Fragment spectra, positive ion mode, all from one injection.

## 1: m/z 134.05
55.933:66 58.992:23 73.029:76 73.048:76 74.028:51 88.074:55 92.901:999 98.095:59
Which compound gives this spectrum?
Reads as inorganic or metal-containing ion. A better scan would help confirm this. (p = 0.78). tR 76 s.

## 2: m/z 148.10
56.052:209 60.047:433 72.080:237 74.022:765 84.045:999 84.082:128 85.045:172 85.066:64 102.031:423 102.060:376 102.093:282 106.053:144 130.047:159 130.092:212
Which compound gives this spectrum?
Reads as inorganic or metal-containing ion. A better scan would help confirm this. (p = 0.78) The spectrum may be mixed. tR 76 s.

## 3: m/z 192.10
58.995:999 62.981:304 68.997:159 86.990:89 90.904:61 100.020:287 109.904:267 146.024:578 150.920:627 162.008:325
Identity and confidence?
Reads as inorganic or metal-containing ion. A better scan would help confirm this. (p = 0.78). tR 76 s.

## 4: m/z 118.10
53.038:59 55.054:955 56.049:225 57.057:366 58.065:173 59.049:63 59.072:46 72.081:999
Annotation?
By mass alone: 59.049 C3H7O+. tR 76 s.

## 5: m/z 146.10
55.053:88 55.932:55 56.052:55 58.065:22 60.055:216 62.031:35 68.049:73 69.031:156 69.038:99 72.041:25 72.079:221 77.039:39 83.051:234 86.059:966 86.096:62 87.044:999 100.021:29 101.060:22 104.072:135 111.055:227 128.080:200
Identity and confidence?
Reads as inorganic or metal-containing ion. A better scan would help confirm this. (p = 0.78). tR 76 s.

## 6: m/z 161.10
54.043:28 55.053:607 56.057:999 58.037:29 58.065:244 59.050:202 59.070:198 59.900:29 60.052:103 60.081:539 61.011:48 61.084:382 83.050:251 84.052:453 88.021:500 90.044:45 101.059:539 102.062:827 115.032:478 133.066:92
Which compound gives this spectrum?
Reads as inorganic or metal-containing ion. A better scan would help confirm this. (p = 0.78). tR 76 s.

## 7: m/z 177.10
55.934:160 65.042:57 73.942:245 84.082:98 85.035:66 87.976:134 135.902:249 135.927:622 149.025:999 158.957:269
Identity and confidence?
Reads as inorganic or metal-containing ion. A better scan would help confirm this. (p = 0.78). tR 77 s.

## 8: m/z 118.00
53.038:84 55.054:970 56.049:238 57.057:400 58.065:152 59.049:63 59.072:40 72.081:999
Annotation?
Reads as inorganic or metal-containing ion. A better scan would help confirm this. (p = 0.78). tR 77 s.

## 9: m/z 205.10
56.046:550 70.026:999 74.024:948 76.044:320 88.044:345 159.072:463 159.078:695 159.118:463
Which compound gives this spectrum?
Reads as inorganic or metal-containing ion. A better scan would help confirm this. (p = 0.78). tR 77 s.

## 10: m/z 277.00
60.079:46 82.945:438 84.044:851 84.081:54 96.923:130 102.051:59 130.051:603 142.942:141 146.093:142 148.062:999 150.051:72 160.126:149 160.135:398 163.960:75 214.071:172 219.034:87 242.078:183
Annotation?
Reads as inorganic or metal-containing ion. A better scan would help confirm this. (p = 0.78). tR 77 s.

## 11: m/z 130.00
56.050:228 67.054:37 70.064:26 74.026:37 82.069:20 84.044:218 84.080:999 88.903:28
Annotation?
Reads as inorganic or metal-containing ion. A better scan would help confirm this. (p = 0.78). tR 77 s.

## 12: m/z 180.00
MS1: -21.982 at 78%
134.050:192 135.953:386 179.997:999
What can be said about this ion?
Reads as inorganic or metal-containing ion. A better scan would help confirm this. (p = 0.78). tR 77 s.

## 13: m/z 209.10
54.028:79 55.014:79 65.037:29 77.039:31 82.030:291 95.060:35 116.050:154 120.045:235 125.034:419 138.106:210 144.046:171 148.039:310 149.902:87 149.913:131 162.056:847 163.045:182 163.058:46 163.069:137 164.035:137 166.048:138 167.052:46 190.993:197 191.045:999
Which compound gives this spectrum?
Reads as inorganic or metal-containing ion. A better scan would help confirm this. (p = 0.78). tR 77 s.

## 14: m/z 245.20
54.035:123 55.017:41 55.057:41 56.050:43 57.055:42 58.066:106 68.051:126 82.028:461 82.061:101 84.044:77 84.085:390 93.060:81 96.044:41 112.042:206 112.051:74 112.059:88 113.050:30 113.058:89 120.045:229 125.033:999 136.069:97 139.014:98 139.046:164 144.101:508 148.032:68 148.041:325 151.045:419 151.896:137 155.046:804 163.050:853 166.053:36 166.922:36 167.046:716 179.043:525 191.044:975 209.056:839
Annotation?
Reads as inorganic or metal-containing ion. A better scan would help confirm this. (p = 0.78). tR 77 s.

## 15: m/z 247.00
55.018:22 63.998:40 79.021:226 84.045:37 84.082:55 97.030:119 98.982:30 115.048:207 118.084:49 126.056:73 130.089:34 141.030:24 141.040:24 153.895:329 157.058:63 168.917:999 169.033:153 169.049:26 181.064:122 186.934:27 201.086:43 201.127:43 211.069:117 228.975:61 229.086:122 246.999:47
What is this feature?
Reads as inorganic or metal-containing ion. A better scan would help confirm this. (p = 0.78). tR 77 s.

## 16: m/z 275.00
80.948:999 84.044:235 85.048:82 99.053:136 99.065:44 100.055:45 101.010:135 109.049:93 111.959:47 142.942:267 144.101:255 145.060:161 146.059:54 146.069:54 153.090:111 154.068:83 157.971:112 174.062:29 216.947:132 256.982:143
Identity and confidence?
Reads as inorganic or metal-containing ion. A better scan would help confirm this. (p = 0.78). tR 78 s.

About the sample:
Source: Mus musculus
MS platform: ABI Sciex 5600 TripleTOF
Preparation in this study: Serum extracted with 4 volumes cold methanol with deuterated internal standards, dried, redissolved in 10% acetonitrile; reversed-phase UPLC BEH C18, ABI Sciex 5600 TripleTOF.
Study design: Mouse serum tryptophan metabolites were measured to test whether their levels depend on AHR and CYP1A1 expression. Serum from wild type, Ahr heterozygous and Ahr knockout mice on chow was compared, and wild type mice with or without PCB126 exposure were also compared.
Sample: material: serum; genotype: Ahr heterozygous (Ahr+/-); treatment: none (chow diet); chromatography: Reversed phase; ACQUITY UPLC BEH C18 (100 x 2.1mm,1.7um)
Project: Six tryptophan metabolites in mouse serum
